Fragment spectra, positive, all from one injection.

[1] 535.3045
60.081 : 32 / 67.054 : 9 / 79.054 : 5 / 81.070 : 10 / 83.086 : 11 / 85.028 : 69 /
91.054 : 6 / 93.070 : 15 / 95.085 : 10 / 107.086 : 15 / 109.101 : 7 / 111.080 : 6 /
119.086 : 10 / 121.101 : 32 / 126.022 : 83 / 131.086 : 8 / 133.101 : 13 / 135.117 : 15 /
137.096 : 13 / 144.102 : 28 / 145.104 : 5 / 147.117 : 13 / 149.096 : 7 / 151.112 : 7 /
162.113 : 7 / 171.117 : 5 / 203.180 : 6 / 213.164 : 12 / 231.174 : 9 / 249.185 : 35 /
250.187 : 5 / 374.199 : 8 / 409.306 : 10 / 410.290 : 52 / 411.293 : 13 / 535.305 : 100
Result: Ion C25H47N2O8S+, likely [M+H]+ of C25H46N2O8S; structure open. Elutes at 218 s.
Candidates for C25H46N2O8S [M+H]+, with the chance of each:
C[N+](C)(C)CC(CC(=O)[O-])OC(=O)CCCCCCCC=CCCCCCC(=O)NCCS(=O)(=O)O (in silico) (18%)
none of these (82%)
Assigned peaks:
60.081 = C3H10N+
67.054 = C5H7+
79.054 = C6H7+
81.070 = C6H9+
83.086 = C6H11+
85.028 = C4H5O2+
91.054 = C7H7+
93.070 = C7H9+
95.085 = C7H11+
107.086 = C8H11+
109.101 = C8H13+
111.080 = C7H11O+
119.086 = C9H11+
121.101 = C9H13+
126.022 = C2H8NO3S+
131.086 = C10H11+
133.101 = C10H13+
135.117 = C10H15+
137.096 = C9H13O+
144.102 = C7H14NO2+
147.117 = C11H15+
149.096 = C10H13O+
151.112 = C10H15O+
162.113 = C7H16NO3+
171.117 = C13H15+
203.180 = C15H23+
213.164 = C16H21+
231.174 = C16H23O+
249.185 = C16H25O2+
374.199 = C18H32NO5S+
409.306 = C23H41N2O4+
410.290 = C23H40NO5+
535.305 = C25H47N2O8S+ precursor

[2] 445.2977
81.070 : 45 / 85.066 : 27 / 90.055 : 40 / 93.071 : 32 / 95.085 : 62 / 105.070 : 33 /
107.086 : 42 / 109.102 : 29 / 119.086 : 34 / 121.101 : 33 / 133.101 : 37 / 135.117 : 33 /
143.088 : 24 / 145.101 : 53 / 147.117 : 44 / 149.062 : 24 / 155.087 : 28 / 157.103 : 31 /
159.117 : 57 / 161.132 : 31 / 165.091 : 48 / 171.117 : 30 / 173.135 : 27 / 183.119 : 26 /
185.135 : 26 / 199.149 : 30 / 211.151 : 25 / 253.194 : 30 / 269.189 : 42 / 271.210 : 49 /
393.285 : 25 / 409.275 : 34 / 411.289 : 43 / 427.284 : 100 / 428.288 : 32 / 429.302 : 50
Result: Composition C27H41O5+; not identified further. A better scan would help confirm this. Elutes at 220 s.
Candidates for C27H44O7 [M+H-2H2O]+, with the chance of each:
Ecdysterone, CC(C)(O)CCC(O)C(C)(O)C1CCC2(O)C3=CC(=O)C4CC(O)C(O)CC4(C)C3CCC12C (14%)
none of these (86%)
Assigned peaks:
81.070 = C6H9+
85.066 = C5H9O+
93.071 = C7H9+
95.085 = C7H11+
105.070 = C8H9+
107.086 = C8H11+
109.102 = C8H13+
119.086 = C9H11+
121.101 = C9H13+
133.101 = C10H13+
135.117 = C10H15+
145.101 = C11H13+
147.117 = C11H15+
159.117 = C12H15+
161.132 = C12H17+
165.091 = C10H13O2+
171.117 = C13H15+
199.149 = C15H19+
253.194 = C19H25+
269.189 = C19H25O+
409.275 = C27H37O3+ (loss of 2 H2O)
427.284 = C27H39O4+ (loss of H2O)

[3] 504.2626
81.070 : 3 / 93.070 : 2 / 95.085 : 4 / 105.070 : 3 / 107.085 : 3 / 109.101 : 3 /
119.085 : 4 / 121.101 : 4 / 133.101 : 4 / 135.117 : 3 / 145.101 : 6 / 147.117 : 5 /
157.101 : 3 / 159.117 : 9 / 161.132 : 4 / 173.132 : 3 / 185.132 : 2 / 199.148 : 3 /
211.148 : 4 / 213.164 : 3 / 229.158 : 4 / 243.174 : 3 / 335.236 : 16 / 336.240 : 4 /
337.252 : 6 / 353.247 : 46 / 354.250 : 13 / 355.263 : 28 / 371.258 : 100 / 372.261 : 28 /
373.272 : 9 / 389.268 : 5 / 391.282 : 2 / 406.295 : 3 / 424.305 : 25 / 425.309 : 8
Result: Composition C24H42NO8S+; not identified further. A better scan would help confirm this. Elutes at 222 s.

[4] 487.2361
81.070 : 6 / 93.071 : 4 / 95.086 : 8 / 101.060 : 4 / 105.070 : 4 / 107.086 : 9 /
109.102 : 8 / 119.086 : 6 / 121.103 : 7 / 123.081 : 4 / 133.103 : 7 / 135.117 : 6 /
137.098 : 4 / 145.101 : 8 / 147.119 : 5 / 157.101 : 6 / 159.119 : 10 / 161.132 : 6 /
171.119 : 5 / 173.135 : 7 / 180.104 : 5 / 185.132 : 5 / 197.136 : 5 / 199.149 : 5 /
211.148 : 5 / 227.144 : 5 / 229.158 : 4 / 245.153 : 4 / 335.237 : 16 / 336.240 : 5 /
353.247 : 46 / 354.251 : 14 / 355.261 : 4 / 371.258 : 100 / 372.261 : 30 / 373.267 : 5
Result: Composition C24H39O8S+; not identified further. A better scan would help confirm this. Elutes at 222 s.

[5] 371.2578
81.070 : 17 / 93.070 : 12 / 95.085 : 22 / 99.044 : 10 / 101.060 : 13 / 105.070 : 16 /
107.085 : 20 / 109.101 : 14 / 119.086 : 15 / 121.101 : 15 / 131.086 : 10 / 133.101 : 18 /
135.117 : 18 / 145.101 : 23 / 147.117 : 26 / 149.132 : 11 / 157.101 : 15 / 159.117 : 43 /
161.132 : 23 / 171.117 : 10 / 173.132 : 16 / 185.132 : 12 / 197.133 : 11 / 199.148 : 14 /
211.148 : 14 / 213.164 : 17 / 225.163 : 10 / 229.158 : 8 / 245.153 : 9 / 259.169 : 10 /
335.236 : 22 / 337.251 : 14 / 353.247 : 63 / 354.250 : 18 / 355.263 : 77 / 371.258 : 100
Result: Composition C24H35O3+; not identified further. Likely class: Steroids and steroid derivatives. Elutes at 222 s.
Assigned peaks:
81.070 = C6H9+
93.070 = C7H9+
95.085 = C7H11+
99.044 = C5H7O2+
101.060 = C5H9O2+
105.070 = C8H9+
107.085 = C8H11+
109.101 = C8H13+
119.086 = C9H11+
121.101 = C9H13+
131.086 = C10H11+
133.101 = C10H13+
135.117 = C10H15+
145.101 = C11H13+
147.117 = C11H15+
149.132 = C11H17+
157.101 = C12H13+
159.117 = C12H15+
161.132 = C12H17+
171.117 = C13H15+
173.132 = C13H17+
185.132 = C14H17+
197.133 = C15H17+
199.148 = C15H19+
211.148 = C16H19+
213.164 = C16H21+
225.163 = C17H21+
229.158 = C16H21O+
245.153 = C16H21O2+
259.169 = C17H23O2+
335.236 = C24H31O+ (loss of 2 H2O)
353.247 = C24H33O2+ (loss of H2O)
371.258 = C24H35O3+ precursor

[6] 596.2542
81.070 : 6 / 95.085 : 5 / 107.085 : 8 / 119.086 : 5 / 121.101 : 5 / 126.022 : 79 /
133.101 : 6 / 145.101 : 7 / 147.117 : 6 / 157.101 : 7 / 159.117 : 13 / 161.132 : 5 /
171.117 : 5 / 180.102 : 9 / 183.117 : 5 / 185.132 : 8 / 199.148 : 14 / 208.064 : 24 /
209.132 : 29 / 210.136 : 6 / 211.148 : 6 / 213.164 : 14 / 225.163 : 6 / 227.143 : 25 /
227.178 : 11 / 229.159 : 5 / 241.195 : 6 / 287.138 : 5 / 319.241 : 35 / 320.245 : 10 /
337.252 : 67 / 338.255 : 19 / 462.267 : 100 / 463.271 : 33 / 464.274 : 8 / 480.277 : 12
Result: Tentatively 3-Sulfocholyltaurine, CC(CCC(=O)NCCS(=O)(=O)O)C1CCC2C3C(O)CC4CC(OS(=O)(=O)O)CCC4(C)C3CC(O)C12C or a related isomer (C26H45NO10S2, [M+H]+). Likely class: Steroids and steroid derivatives. Elutes at 222 s.
Candidates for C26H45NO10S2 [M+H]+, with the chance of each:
3-Sulfocholyltaurine, CC(CCC(=O)NCCS(=O)(=O)O)C1CCC2C3C(O)CC4CC(OS(=O)(=O)O)CCC4(C)C3CC(O)C12C (40%)
CC(CCC(=O)NCCS(=O)(=O)O)C1CCC2C3C(OS(=O)(=O)O)CC4CC(O)CCC4(C)C3CC(O)C12C (13%)
CC(CCC(=O)NCCS(=O)(=O)O)C1CCC2C3C(OS(=O)(=O)O)C(O)C4CC(O)CCC4(C)C3CCC12C (6%)
none of these (41%)
Assigned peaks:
81.070 = C6H9+
95.085 = C7H11+
107.085 = C8H11+
119.086 = C9H11+
121.101 = C9H13+
126.022 = C2H8NO3S+
133.101 = C10H13+
145.101 = C11H13+
147.117 = C11H15+
157.101 = C12H13+
159.117 = C12H15+
161.132 = C12H17+
171.117 = C13H15+
180.102 = C10H14NO2+
183.117 = C14H15+
185.132 = C14H17+
199.148 = C15H19+
208.064 = C7H14NO4S+
209.132 = C16H17+
211.148 = C16H19+
213.164 = C16H21+
225.163 = C17H21+
227.143 = C16H19O+
227.178 = C17H23+
229.159 = C16H21O+
241.195 = C18H25+
319.241 = C24H31+
337.252 = C24H33O+
462.267 = C22H40NO9+
480.277 = C22H42NO10+

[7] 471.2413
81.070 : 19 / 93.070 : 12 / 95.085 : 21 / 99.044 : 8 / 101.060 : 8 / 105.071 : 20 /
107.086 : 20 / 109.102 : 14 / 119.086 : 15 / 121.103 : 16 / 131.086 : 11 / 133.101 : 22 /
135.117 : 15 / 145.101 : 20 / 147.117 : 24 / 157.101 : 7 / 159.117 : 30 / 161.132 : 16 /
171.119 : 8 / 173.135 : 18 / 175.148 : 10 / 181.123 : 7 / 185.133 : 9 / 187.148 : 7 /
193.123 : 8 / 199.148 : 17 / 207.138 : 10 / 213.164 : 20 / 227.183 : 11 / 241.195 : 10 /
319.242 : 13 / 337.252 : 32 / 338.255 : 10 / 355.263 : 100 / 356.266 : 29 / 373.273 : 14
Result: Best ion formula, uncertain: C24H39O7S+. Likely class: Steroids and steroid derivatives. Elutes at 222 s.
Assigned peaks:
81.070 = C6H9+
93.070 = C7H9+
95.085 = C7H11+
99.044 = C5H7O2+
101.060 = C5H9O2+
105.071 = C8H9+
107.086 = C8H11+
109.102 = C8H13+
119.086 = C9H11+
131.086 = C10H11+
133.101 = C10H13+
135.117 = C10H15+
145.101 = C11H13+
147.117 = C11H15+
157.101 = C12H13+
159.117 = C12H15+
161.132 = C12H17+
171.119 = C10H19S+
173.135 = C10H21S+
175.148 = C13H19+
181.123 = C11H17O2+
185.133 = C14H17+
187.148 = C14H19+
193.123 = C12H17O2+
199.148 = C15H19+
207.138 = C13H19O2+
213.164 = C16H21+
227.183 = C14H27S+
241.195 = C18H25+
373.273 = C24H37O3+ (loss of H2O4S)

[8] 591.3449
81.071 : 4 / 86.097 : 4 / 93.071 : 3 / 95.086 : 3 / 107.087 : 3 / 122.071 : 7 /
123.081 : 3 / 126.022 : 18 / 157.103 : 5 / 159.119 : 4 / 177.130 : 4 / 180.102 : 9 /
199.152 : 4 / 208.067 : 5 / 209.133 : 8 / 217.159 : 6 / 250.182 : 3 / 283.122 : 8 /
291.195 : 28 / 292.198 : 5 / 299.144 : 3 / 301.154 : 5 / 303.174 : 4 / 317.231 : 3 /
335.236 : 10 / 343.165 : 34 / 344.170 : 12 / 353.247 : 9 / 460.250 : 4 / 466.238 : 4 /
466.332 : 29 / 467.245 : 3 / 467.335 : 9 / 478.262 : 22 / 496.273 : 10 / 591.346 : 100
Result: Fragments with one fitting formula: 123.081 C8H11O+, 95.086 C7H11+, 93.071 C7H9+, 86.097 C5H12N+, 81.071 C6H9+. Elutes at 223 s.

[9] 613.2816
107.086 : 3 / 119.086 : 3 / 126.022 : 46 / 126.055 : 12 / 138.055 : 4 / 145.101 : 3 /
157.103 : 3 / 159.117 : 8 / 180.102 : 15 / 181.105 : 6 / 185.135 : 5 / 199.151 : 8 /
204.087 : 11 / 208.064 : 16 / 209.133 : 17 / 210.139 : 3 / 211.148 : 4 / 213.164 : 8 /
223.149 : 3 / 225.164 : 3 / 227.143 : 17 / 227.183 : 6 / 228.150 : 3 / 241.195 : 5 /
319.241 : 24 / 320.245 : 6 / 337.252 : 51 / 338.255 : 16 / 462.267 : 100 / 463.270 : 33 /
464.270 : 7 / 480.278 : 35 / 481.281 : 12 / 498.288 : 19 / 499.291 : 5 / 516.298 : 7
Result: Tentatively 3-Sulfocholyltaurine, CC(CCC(=O)NCCS(=O)(=O)O)C1CCC2C3C(O)CC4CC(OS(=O)(=O)O)CCC4(C)C3CC(O)C12C or a related isomer (C26H45NO10S2, [M+NH4]+). Likely class: Steroids and steroid derivatives. Elutes at 223 s.
Candidates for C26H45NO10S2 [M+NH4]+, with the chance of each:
3-Sulfocholyltaurine, CC(CCC(=O)NCCS(=O)(=O)O)C1CCC2C3C(O)CC4CC(OS(=O)(=O)O)CCC4(C)C3CC(O)C12C (28%)
CC(CCC(=O)NCCS(=O)(=O)O)C1CCC2C3C(OS(=O)(=O)O)CC4CC(O)CCC4(C)C3CC(O)C12C (14%)
CC(CCC(=O)NCCS(=O)(=O)O)C1CCC2C3C(O)CC4CC(O)CCC4(C)C3CC(OS(=O)(=O)O)C12C (in silico) (3%)
none of these (55%)
Assigned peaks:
126.022 = C2H8NO3S+
126.055 = C6H8NO2+
138.055 = C7H8NO2+
159.117 = C12H15+
180.102 = C10H14NO2+
185.135 = C11H21S+
199.151 = C12H23S+
208.064 = C7H14NO4S+
213.164 = C16H21+
227.143 = C16H19O+
227.183 = C14H27S+
241.195 = C18H25+
462.267 = C22H40NO9+
516.298 = C26H46NO7S+ (loss of H3NO3S)

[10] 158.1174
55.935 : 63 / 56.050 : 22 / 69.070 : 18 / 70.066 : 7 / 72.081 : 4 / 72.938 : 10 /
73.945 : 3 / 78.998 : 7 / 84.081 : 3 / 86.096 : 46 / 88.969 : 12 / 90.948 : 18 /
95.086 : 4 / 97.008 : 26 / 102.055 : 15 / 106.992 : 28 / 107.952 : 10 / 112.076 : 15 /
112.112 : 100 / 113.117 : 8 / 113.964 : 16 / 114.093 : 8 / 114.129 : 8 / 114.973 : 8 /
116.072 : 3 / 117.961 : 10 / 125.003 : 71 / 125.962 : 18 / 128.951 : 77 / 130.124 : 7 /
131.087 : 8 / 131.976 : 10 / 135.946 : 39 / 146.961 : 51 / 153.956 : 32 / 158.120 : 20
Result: Ion C8H16NO2+, likely [M+H]+ of C8H15NO2; structure open. Some main peaks are unassigned, so the spectrum may be mixed. Elutes at 224 s.

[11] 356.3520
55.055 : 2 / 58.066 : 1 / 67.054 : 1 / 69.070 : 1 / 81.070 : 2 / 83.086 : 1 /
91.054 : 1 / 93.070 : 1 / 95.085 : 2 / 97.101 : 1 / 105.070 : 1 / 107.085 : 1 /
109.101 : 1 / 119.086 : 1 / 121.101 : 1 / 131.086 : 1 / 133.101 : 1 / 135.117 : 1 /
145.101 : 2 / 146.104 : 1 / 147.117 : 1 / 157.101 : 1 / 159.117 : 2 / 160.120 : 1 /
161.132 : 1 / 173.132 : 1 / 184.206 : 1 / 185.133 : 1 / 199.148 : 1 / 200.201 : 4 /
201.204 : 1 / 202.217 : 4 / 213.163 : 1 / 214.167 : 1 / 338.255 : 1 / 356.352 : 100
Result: Best ion formula, uncertain: C22H46NO2+. Elutes at 224 s.
Assigned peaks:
55.055 = C4H7+
58.066 = C3H8N+
67.054 = C5H7+
69.070 = C5H9+
81.070 = C6H9+
83.086 = C6H11+
91.054 = C7H7+
93.070 = C7H9+
95.085 = C7H11+
97.101 = C7H13+
105.070 = C8H9+
107.085 = C8H11+
109.101 = C8H13+
119.086 = C9H11+
121.101 = C9H13+
133.101 = C10H13+
135.117 = C10H15+
147.117 = C11H15+
161.132 = C12H17+
184.206 = C12H26N+
200.201 = C12H26NO+
202.217 = C12H28NO+
356.352 = C22H46NO2+ precursor

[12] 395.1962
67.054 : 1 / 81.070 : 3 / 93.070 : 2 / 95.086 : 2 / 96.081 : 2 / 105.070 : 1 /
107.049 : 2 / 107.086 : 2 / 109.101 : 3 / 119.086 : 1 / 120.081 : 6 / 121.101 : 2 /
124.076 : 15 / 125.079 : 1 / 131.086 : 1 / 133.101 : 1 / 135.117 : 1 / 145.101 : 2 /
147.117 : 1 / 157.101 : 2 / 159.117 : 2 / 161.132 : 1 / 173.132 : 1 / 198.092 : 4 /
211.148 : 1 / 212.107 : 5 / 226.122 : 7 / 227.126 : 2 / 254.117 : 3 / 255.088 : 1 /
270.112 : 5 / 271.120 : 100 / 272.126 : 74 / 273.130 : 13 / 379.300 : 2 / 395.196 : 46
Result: Best ion formula, uncertain: C23H27N2O4+. Elutes at 224 s.
Assigned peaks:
120.081 = C8H10N+
124.076 = C7H10NO+
198.092 = C13H12NO+
212.107 = C14H14NO+
226.122 = C15H16NO+
270.112 = C16H16NO3+
271.120 = C16H17NO3+•
272.126 = C16H18NO3+
395.196 = C23H27N2O4+ precursor

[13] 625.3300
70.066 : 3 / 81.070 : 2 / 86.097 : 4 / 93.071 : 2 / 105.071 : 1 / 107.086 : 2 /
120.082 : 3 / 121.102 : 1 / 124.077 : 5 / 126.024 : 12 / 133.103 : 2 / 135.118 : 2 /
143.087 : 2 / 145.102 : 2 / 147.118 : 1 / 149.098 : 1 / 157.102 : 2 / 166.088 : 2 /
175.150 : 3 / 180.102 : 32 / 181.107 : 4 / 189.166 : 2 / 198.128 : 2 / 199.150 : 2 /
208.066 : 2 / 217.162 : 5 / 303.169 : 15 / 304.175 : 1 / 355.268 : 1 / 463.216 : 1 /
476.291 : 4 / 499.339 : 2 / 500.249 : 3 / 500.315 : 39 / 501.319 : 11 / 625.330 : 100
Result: Fragments with one fitting formula: 93.071 C7H9+, 86.097 C5H12N+, 70.066 C4H8N+. Elutes at 225 s.

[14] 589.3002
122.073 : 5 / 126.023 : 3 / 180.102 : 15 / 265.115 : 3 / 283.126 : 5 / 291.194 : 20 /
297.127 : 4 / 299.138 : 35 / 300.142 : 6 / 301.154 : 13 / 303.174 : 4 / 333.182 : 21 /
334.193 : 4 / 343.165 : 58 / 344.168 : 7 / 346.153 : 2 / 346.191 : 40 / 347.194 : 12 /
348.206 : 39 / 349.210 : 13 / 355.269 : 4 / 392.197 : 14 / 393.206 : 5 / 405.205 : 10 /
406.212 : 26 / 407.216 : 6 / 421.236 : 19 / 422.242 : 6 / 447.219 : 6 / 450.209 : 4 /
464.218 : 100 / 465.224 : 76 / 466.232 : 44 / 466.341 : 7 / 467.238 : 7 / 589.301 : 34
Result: Ion C33H41N4O6+, likely [M+H]+ of C33H40N4O6; structure open. Likely class: Tetrapyrroles and derivatives. Elutes at 225 s.
Candidates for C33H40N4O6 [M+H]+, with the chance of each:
CC=C1C(=CC2=NC(=Cc3[nH]c(CC4NC(=O)C(CC)=C4C)c(C)c3CCC(=O)O)C(CCC(=O)O)=C2C)NC(=O)C1C (in silico) (13%)
none of these (87%)
Assigned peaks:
180.102 = C10H14NO2+
291.194 = C18H27O3+
299.138 = C17H19N2O3+
301.154 = C17H21N2O3+
303.174 = C22H23O+
333.182 = C18H25N2O4+
343.165 = C19H23N2O4+
346.191 = C22H24N3O+
348.206 = C22H26N3O+
392.197 = C23H26N3O3+
406.212 = C24H28N3O3+
447.219 = C28H31O5+
464.218 = C26H30N3O5+
465.224 = C28H33O6+
466.232 = C26H32N3O5+
589.301 = C33H41N4O6+ precursor

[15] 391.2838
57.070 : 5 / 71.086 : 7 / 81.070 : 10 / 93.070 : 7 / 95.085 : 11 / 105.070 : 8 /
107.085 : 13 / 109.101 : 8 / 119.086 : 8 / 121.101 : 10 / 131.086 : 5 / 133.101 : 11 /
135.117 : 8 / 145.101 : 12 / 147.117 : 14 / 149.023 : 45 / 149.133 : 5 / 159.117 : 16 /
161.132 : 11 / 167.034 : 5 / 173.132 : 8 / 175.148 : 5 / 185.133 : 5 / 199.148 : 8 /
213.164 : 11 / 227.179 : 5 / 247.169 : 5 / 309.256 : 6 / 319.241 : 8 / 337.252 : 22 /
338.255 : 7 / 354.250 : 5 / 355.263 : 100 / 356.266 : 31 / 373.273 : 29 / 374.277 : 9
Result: Likely 12-Ketolithocholic acid, CC(CCC(=O)O)C1CCC2C3CCC4CC(O)CCC4(C)C3CC(=O)C12C or a close isomer (C24H38O4, [M+H]+). Likely class: Steroids and steroid derivatives. Elutes at 226 s.
Candidates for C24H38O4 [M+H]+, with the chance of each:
12-Ketolithocholic acid, CC(CCC(=O)O)C1CCC2C3CCC4CC(O)CCC4(C)C3CC(=O)C12C (28%)
3beta-Hydroxy-11-oxo-5beta-cholan-24-oic Acid, CC(CCC(=O)O)C1CCC2C3CCC4CC(O)CCC4(C)C3C(=O)CC12C (12%)
3alpha,7beta-Dihydroxy-5beta-chol-22-en-24-oic Acid, CC(C=CC(=O)O)C1CCC2C3C(O)CC4CC(O)CCC4(C)C3CCC12C (6%)
7beta-Hydroxy-12-oxo-5beta-cholan-24-oic Acid, CC(CCC(=O)O)C1CCC2C3C(O)CC4CCCCC4(C)C3CC(=O)C12C (5%)
none of these (49%)
Assigned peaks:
57.070 = C4H9+
71.086 = C5H11+
81.070 = C6H9+
93.070 = C7H9+
95.085 = C7H11+
105.070 = C8H9+
107.085 = C8H11+
109.101 = C8H13+
119.086 = C9H11+
121.101 = C9H13+
131.086 = C10H11+
133.101 = C10H13+
135.117 = C10H15+
145.101 = C11H13+
147.117 = C11H15+
149.023 = C8H5O3+
149.133 = C11H17+
159.117 = C12H15+
161.132 = C12H17+
167.034 = C8H7O4+
173.132 = C13H17+
175.148 = C13H19+
185.133 = C14H17+
199.148 = C15H19+
213.164 = C16H21+
227.179 = C17H23+
247.169 = C16H23O2+
309.256 = C23H33+ (loss of CH6O4)
319.241 = C24H31+ (loss of H8O4)
337.252 = C24H33O+ (loss of 3 H2O)
355.263 = C24H35O2+ (loss of 2 H2O)
373.273 = C24H37O3+ (loss of H2O)

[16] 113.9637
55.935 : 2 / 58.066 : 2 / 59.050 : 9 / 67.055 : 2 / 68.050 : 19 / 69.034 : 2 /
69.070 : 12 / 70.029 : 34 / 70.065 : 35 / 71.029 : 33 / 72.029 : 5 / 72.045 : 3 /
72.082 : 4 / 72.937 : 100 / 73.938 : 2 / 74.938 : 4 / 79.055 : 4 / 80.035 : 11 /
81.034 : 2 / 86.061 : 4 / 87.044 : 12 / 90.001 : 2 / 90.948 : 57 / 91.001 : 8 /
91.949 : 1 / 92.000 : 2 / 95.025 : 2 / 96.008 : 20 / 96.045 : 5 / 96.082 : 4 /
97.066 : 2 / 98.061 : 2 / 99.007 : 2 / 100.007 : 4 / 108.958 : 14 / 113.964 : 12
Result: Reads as iron adduct ion (FeC2H4NO+). Elutes at 226 s.

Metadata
Source: Mus musculus
Instrument: Q-Exactive
Preparation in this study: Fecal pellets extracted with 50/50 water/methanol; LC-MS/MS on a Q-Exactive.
Treatment: room air control
Dose: 4 weeks
Material: feces
Medium: high-fat diet
Extract: 50/50 water/methanol
Setting: On counter
Latitude and longitude as deposited: 32.84 N, 117.26 W
Genotype: LDLR knockout
Time: collection 7
Cage: 11
Title: Mouse Fecal Metabolites
